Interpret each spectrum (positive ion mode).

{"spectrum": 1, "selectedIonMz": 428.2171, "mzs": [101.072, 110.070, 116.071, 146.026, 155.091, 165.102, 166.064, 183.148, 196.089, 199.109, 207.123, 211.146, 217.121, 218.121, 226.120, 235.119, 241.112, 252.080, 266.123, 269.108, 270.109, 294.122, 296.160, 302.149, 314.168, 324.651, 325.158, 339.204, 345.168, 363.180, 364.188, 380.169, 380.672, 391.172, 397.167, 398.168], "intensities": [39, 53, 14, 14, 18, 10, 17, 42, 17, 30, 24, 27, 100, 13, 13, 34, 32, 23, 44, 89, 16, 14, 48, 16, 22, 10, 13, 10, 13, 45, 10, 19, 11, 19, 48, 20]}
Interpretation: Low-mass fragments fit 116.071 C5H10NO2+, 101.072 C4H9N2O+. It comes off at 2.6 min.

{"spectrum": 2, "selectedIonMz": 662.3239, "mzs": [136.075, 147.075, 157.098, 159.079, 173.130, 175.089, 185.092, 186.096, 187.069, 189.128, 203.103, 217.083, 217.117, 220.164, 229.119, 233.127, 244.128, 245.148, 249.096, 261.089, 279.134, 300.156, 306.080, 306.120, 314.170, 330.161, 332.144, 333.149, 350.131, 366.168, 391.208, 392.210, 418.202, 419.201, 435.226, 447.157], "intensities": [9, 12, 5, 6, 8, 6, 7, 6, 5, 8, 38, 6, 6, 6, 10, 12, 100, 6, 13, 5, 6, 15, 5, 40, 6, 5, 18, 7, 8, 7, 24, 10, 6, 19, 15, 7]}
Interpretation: Ion C29H44N9O9+, likely [M+H]+ of C29H43N9O9; structure open. Class: Polypeptides. A better scan would help confirm this. It comes off at 2.6 min.
Structure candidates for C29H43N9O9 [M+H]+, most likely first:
- CC(C)CC(NC(=O)CNC(=O)C(Cc1cnc[nH]1)NC(=O)C1CCC(=O)N1)C(=O)N1CCCC1C(=O)NC(CCC(N)=O)C(=O)O (in silico): 11%
- CCC(C)C(NC(=O)CNC(=O)C(Cc1cnc[nH]1)NC(=O)C1CCC(=O)N1)C(=O)N1CCCC1C(=O)NC(CCC(N)=O)C(=O)O (in silico): 8%
- not listed: 81%
Peak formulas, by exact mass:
- 136.075 C8H10NO+
- 157.098 C7H13N2O2+
- 185.092 C8H13N2O3+
- 189.128 C13H17O+

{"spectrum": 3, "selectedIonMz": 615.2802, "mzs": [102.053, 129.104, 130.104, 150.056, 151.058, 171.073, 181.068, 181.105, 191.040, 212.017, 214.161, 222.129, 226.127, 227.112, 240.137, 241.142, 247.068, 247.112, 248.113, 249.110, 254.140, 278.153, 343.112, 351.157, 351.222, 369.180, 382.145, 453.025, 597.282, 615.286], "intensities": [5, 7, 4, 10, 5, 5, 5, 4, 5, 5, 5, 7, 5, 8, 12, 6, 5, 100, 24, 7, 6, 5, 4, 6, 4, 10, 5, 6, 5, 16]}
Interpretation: Ion C26H43N6O9S+, likely [M+H]+ of C26H42N6O9S; structure open. A better scan would help confirm this. It comes off at 1.6 min.
Structure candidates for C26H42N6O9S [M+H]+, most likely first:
- CSCCC(NC(=O)C1CCCN1C(=O)C(CCC(=O)O)NC(=O)C(CCCCN)NC(=O)C1CCC(=O)N1)C(=O)O (in silico): 17%
- not listed: 83%
Peak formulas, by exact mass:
- 129.104 C6H13N2O+
- 150.056 C8H8NO2+
- 343.112 C14H19N2O8+
- 615.286 C26H43N6O9S+ (precursor)

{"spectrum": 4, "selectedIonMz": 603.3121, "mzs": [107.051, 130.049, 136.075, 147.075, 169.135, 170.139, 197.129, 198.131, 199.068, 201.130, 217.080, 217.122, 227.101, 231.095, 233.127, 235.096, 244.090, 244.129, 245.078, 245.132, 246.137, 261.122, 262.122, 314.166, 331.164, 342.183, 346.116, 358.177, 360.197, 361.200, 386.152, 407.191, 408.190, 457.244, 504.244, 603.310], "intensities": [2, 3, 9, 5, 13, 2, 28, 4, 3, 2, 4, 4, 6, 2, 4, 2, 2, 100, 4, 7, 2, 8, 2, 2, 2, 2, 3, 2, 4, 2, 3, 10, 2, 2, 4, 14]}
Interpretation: Likely CC(C)C(N)C(=O)N1CCCC1C(=O)NC(Cc1ccc(O)cc1)C(=O)N1CCCC1C(=O)NC(CCC(N)=O)C(=O)O or a close isomer (C29H42N6O8, [M+H]+). Class: Polypeptides. It comes off at 2.6 min.
Structure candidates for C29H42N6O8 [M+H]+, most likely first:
- CC(C)C(N)C(=O)N1CCCC1C(=O)NC(Cc1ccc(O)cc1)C(=O)N1CCCC1C(=O)NC(CCC(N)=O)C(=O)O: 78%
- not listed: 22%
Peak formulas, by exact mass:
- 136.075 C8H10NO+
- 169.135 C9H17N2O+
- 197.129 C10H17N2O2+
- 244.129 C10H18N3O4+
- 504.244 C24H34N5O7+ (C5H9NO lost)
- 603.310 C29H43N6O8+ (precursor)

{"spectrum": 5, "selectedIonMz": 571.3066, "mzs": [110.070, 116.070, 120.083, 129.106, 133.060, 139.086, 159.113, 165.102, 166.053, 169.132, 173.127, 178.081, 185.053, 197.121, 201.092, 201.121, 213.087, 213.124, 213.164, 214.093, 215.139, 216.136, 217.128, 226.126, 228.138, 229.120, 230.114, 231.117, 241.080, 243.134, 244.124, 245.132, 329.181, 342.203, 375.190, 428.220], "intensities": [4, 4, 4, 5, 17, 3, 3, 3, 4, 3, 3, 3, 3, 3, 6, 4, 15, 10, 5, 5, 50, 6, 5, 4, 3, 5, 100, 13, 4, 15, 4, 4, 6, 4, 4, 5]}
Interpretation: Best ion formula, uncertain: C25H43N6O9+. It comes off at 2.5 min.
Structure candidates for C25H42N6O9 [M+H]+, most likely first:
- CCC(C)C(NC(=O)C(N)CCC(=O)O)C(=O)NC(C(=O)N1CCCC1C(=O)NC(CC(N)=O)C(=O)O)C(C)C: 29%
- not listed: 71%
Peak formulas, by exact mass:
- 110.070 C5H8N3+
- 116.070 C5H10NO2+
- 133.060 C4H9N2O3+
- 213.124 C10H17N2O3+
- 213.164 C16H21+
- 215.139 C10H19N2O3+
- 217.128 C8H17N4O3+
- 230.114 C9H16N3O4+
- 244.124 C5H18N5O6+
- 428.220 C23H30N3O5+

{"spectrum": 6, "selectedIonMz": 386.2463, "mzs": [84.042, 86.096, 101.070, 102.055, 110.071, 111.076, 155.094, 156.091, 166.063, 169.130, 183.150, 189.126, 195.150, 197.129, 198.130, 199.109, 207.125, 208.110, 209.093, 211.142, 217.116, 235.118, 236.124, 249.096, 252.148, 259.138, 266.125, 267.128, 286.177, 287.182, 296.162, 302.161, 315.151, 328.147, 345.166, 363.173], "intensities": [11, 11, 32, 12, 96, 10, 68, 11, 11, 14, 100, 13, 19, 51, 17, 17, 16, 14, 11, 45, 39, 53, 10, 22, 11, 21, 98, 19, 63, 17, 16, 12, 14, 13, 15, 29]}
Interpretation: Low-mass fragments fit 102.055 C4H8NO2+, 101.070 C4H9N2O+, 86.096 C5H12N+. It comes off at 2.4 min.

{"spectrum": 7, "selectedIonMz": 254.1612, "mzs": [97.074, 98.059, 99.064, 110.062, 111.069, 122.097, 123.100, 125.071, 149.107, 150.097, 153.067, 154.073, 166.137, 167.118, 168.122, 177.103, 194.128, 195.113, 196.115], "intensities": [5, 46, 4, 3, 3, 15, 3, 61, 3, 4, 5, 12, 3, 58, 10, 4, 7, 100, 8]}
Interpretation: [M+H]+ of C11H19N5O2; a weak lead is Verpacamide A, NC(N)=NCCCC1NC(=O)C2CCCN2C1=O or something close to it. Class: Carboxylic acids and derivatives. It comes off at 0.4 min.
Structure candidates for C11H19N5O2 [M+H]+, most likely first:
- Verpacamide A, NC(N)=NCCCC1NC(=O)C2CCCN2C1=O: 67%
- not listed: 33%
Peak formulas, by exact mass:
- 98.059 C5H8NO+
- 122.097 C8H12N+
- 125.071 C6H9N2O+
- 153.067 C7H9N2O2+
- 154.073 C5H8N5O+
- 167.118 C9H15N2O+ (C2H5N3O lost)
- 194.128 C10H16N3O+ (CH4N2O lost)
- 195.113 C10H15N2O2+ (CH5N3 lost)

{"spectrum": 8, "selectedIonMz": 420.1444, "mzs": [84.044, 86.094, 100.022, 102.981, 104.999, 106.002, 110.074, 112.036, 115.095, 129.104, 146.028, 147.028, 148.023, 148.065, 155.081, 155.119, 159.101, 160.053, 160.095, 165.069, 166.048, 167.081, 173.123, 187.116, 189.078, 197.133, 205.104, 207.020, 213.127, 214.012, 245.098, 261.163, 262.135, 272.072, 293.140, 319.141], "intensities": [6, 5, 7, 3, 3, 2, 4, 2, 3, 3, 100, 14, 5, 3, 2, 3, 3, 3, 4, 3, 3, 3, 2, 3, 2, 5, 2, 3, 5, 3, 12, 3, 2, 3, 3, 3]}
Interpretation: Ion C16H26N3O8S+, likely [M+H]+ of C16H25N3O8S; structure open. It comes off at 2.4 min.
Peak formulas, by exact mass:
- 84.044 C4H6NO+
- 86.094 C5H12N+
- 100.022 C4H6NS+
- 146.028 C5H8NO2S+
- 148.023 C4H6NO5+
- 197.133 C15H17+
- 213.127 C15H17O+

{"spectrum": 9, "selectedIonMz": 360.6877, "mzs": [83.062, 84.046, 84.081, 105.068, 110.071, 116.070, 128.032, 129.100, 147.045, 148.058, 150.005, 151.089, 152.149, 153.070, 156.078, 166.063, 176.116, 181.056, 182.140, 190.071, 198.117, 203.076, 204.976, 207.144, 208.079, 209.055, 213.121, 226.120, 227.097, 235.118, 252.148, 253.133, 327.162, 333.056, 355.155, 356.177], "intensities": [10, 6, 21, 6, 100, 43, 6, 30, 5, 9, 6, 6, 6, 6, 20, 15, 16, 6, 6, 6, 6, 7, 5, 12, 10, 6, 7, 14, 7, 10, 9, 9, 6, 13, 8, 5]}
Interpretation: Low-mass fragments fit 116.070 C5H10NO2+, 84.081 C5H10N+, 83.062 C4H7N2+. Often a marker: 84.081 (lysine or pipecolate immonium); isomers are possible. It comes off at 2.1 min.

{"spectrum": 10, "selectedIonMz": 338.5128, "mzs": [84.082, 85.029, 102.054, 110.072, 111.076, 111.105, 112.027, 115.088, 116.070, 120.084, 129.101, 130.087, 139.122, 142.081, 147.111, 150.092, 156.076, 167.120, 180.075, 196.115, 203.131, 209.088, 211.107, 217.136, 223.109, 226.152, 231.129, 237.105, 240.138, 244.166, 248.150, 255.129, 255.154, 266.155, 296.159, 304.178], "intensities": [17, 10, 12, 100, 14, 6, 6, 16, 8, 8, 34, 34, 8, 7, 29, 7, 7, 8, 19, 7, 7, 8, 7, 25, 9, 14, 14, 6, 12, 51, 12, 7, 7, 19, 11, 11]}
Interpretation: Low-mass fragments fit 116.070 C5H10NO2+, 115.088 C5H11N2O+, 102.054 C4H8NO2+, 84.082 C5H10N+. Often a marker: 84.082 (lysine or pipecolate immonium); isomers are possible. It comes off at 2.5 min.

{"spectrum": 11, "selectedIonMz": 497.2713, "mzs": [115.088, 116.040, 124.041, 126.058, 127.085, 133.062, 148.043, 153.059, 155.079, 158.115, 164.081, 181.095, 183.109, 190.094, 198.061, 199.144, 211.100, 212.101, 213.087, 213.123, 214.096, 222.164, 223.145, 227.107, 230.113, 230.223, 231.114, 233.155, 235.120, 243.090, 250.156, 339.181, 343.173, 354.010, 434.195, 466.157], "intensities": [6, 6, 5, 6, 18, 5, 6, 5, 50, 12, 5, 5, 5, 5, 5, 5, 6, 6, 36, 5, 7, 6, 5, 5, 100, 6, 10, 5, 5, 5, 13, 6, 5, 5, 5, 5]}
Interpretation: Ion C22H37N6O7+, likely [M+H]+ of C22H36N6O7; structure open. Class: Polypeptides. A better scan would help confirm this. It comes off at 2.4 min.
Structure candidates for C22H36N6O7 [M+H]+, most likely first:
- CCC(C)C(NC(=O)C1CCCN1C(=O)CN)C(=O)N1CCCC1C(=O)NC(CC(N)=O)C(=O)O: 10%
- CC(C)CC(NC(=O)C1CCCN1C(=O)CN)C(=O)N1CCCC1C(=O)NC(CC(N)=O)C(=O)O (in silico): 7%
- not listed: 83%
Peak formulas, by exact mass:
- 115.088 C5H11N2O+
- 133.062 C4H9N2O3+
- 164.081 C8H10N3O+
- 183.109 C4H15N4O4+
- 190.094 C5H12N5O3+
- 199.144 C10H19N2O2+
- 213.123 C10H17N2O3+
- 214.096 C12H12N3O+
- 223.145 C12H19N2O2+
- 230.113 C9H16N3O4+
- 230.223 C12H28N3O+
- 233.155 C15H21O2+

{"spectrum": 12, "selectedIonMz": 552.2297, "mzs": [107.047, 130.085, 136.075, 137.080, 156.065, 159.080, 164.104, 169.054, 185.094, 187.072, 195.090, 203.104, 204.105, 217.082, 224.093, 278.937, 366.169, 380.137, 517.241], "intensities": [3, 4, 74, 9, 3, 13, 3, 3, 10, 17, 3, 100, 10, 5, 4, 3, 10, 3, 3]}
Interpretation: [M+H]+ of C24H33N5O10; a weak lead is CC(NC(=O)C(N)CC(=O)O)C(=O)NC(Cc1ccc(O)cc1)C(=O)N1CCCC1C(=O)NC(CO)C(=O)O or something close to it. Class: Polypeptides. It comes off at 1.4 min.
Structure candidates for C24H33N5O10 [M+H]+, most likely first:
- CC(NC(=O)C(N)CC(=O)O)C(=O)NC(Cc1ccc(O)cc1)C(=O)N1CCCC1C(=O)NC(CO)C(=O)O: 54%
- not listed: 46%
Peak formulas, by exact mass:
- 136.075 C8H10NO+
- 159.080 C11H11O+
- 185.094 C8H13N2O3+
- 187.072 C7H11N2O4+
- 217.082 C8H13N2O5+

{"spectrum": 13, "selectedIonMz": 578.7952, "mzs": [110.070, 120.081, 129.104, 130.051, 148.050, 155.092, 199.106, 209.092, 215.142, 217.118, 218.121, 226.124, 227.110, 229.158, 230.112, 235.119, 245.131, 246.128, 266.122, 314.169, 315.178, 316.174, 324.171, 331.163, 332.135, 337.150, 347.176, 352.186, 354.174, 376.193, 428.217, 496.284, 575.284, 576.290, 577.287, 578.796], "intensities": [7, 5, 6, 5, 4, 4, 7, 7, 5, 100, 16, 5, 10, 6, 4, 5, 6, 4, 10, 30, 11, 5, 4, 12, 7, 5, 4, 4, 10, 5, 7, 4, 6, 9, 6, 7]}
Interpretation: Low-mass fragments fit 129.104 C6H13N2O+, 120.081 C8H10N+. It comes off at 2.5 min.

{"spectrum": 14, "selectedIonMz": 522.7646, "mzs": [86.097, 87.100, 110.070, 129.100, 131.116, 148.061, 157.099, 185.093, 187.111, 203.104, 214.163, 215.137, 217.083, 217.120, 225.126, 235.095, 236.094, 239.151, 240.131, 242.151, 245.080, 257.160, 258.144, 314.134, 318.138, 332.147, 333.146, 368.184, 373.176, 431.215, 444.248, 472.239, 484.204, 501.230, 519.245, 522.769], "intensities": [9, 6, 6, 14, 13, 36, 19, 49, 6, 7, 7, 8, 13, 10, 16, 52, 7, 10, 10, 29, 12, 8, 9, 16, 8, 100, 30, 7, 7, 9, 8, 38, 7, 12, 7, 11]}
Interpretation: Low-mass fragments fit 86.097 C5H12N+. It comes off at 2.5 min.

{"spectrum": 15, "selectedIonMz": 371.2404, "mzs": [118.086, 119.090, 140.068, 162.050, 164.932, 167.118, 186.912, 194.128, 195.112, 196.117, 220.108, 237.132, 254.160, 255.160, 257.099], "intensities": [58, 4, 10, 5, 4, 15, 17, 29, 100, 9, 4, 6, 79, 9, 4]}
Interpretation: Low-mass fragments fit 118.086 C5H12NO2+. It comes off at 0.3 min.

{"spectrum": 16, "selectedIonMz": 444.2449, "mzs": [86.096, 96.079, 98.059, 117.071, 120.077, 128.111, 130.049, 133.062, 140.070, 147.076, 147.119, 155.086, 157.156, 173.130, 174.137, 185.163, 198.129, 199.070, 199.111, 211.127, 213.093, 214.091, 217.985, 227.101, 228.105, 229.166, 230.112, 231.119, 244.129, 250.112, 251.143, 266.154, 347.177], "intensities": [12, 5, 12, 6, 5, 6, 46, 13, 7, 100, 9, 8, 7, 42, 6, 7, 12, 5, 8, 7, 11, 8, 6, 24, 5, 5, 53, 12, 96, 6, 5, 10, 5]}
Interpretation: Ion C19H34N5O7+, likely [M+H]+ of C19H33N5O7; structure open. A better scan would help confirm this. It comes off at 1.1 min.
Structure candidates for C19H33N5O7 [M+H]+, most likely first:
- CC(C)C(NC(=O)C(N)C(C)O)C(=O)N1CCCC1C(=O)NC(CCC(N)=O)C(=O)O (in silico): 7%
- CCC(C)C(NC(=O)C(N)CO)C(=O)N1CCCC1C(=O)NC(CCC(N)=O)C(=O)O (in silico): 5%
- not listed: 88%
Peak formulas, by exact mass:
- 86.096 C5H12N+
- 96.079 C6H10N+
- 98.059 C5H8NO+
- 117.071 C9H9+
- 120.077 C3H10N3O2+
- 130.049 C5H8NO3+
- 133.062 C4H9N2O3+
- 140.070 C7H10NO2+
- 147.076 C5H11N2O3+
- 155.086 C12H11+
- 173.130 C8H17N2O2+
- 198.129 C14H16N+
- 199.070 C8H11N2O4+
- 199.111 C14H15O+
- 213.093 C14H13O2+
- 214.091 C6H16NO7+
- 227.101 C10H15N2O4+
- 229.166 C10H21N4O2+
- 230.112 C9H16N3O4+
- 244.129 C10H18N3O4+
- 250.112 C7H16N5O5+

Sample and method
Instrument: maXis
Treatment: Leucochoic acid
Time: 12 h
Setting: bioreactor
Project: Bile Acid Bioreactor Samples
